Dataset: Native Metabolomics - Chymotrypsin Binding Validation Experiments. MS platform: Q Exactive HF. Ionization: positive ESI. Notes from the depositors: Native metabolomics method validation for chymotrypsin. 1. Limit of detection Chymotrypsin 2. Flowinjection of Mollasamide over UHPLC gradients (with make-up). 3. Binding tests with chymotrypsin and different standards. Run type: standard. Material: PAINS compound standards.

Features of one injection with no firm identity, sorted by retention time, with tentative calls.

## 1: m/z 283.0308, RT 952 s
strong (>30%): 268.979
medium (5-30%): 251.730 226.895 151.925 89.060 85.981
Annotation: Likely inorganic or metal-containing ion. This scan alone may not settle the call. Estimated probability 0.78.

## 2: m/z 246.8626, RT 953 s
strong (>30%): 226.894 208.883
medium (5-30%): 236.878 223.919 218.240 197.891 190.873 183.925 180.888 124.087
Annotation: Likely inorganic or metal-containing ion. Estimated probability 0.80.

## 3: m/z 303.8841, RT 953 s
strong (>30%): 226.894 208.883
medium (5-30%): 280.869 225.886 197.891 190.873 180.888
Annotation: Likely inorganic or metal-containing ion. Estimated probability 0.80.

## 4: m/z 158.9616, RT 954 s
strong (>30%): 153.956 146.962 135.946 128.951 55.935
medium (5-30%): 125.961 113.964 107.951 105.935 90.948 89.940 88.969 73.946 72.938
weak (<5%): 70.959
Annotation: Likely inorganic or metal-containing ion. Estimated probability 0.80.

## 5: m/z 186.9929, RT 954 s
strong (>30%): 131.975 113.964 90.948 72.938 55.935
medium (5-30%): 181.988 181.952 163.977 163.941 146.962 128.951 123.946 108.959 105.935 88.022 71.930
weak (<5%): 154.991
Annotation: Likely inorganic or metal-containing ion. Estimated probability 0.80.

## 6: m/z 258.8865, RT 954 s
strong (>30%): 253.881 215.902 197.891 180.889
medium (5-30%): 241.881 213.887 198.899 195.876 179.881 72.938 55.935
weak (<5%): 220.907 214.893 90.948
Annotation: Likely inorganic or metal-containing ion. Estimated probability 0.80.

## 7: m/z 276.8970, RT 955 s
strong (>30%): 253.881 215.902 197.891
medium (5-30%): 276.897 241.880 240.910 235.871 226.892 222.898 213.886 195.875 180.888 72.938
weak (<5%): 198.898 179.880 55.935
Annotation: Likely inorganic or metal-containing ion. Estimated probability 0.80.

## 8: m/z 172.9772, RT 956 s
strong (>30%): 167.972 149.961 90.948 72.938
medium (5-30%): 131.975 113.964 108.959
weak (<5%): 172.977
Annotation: Likely inorganic or metal-containing ion. Estimated probability 0.80.
